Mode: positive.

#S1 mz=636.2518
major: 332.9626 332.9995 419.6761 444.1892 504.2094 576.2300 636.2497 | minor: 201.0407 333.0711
Mass differences fit C2H4O2 to 576.2300, C5H8O4 to 504.2094. Formula: undetermined. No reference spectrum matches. Retention 118 s.

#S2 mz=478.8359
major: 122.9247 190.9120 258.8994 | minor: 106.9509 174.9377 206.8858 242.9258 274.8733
Likely inorganic or metal-containing ion. (p = 0.80). Retention 106 s.

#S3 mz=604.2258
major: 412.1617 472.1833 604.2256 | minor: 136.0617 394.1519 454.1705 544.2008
Mass differences fit C5H8O4 to 472.1833. Ranked ion formulas (unconfirmed): C26H38NO15+ 0.23. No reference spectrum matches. Retention 121 s.

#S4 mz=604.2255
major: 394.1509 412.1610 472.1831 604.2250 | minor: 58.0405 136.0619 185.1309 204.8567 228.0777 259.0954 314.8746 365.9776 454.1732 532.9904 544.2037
Mass differences fit C5H8O4 to 472.1831. Low-mass fragments fit 136.0619 C5H6N5+. Formula: undetermined. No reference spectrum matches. Retention 126 s.

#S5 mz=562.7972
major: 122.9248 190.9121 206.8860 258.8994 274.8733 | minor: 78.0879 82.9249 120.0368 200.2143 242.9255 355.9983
Likely inorganic or metal-containing ion. (p = 0.80). Retention 108 s.

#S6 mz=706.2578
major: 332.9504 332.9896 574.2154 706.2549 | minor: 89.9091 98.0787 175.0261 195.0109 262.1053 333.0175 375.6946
Mass differences fit C5H8O4 to 574.2154. Ranked ion formulas (unconfirmed): C34H39F3N3O10+ 0.81. If right, neutral C34H38F3N3O10, [M+H]+. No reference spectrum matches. Retention 121 s.

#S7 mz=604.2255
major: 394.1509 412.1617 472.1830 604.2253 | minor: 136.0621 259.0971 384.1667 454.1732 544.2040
Mass differences fit C5H8O4 to 472.1830. Ranked ion formulas (unconfirmed): C26H38NO15+ 0.39. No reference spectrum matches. Retention 123 s.

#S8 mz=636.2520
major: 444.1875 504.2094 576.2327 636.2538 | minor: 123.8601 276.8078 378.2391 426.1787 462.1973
Mass differences fit C2H4O2 to 576.2327, C5H8O4 to 504.2094. Formula: undetermined. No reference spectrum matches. Retention 121 s.

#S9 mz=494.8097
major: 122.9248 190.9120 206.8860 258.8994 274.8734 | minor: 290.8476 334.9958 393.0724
Likely inorganic or metal-containing ion. (p = 0.80). Retention 108 s.

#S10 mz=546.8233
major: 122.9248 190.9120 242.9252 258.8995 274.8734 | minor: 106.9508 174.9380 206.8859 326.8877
Likely inorganic or metal-containing ion. (p = 0.80). Retention 106 s.

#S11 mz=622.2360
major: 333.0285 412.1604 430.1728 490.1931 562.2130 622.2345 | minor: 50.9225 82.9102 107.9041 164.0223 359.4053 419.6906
Mass differences fit C5H8O4 to 490.1931. Ranked ion formulas (unconfirmed): C26H40NO16+ 0.21. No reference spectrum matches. Retention 182 s.

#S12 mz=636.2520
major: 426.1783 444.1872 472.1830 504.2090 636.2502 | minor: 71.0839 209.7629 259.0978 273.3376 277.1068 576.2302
Mass differences fit C2H4O2 to 576.2302, C5H8O4 to 504.2090. Ranked ion formulas (unconfirmed): C27H42NO16+ 0.42. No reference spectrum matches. Retention 122 s.

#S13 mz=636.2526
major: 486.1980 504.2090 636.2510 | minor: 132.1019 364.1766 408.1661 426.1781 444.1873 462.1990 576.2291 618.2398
Mass differences fit C5H8O4 to 504.2090. Ranked ion formulas (unconfirmed): C27H42NO16+ 0.59. If C27H42NO16+: assigned ions: 504.2090 C22H34NO12+, 486.1980 C22H32NO11+, 444.1873 C20H30NO10+. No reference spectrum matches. Retention 115 s.

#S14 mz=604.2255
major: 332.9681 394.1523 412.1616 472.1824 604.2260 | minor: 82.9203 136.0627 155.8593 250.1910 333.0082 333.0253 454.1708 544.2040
Mass differences fit C5H8O4 to 472.1824. Ranked ion formulas (unconfirmed): C34H33F3N3O2S+ 0.34. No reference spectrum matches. Retention 126 s.

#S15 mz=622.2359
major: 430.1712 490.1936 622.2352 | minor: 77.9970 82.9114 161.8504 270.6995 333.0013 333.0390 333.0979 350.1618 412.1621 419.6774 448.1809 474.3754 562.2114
Mass differences fit C5H8O4 to 490.1936. Ranked ion formulas (unconfirmed): C26H40NO16+ 0.55. If C26H40NO16+: fragments: 562.2114 C24H36NO14+, 490.1936 C21H32NO12+, 448.1809 C19H30NO11+, 430.1712 C19H28NO10+, 412.1621 C19H26NO9+. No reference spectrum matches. Retention 181 s.

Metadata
Organism: Stokesia
Mass spectrometer: Orbitrap Fusion
Sample: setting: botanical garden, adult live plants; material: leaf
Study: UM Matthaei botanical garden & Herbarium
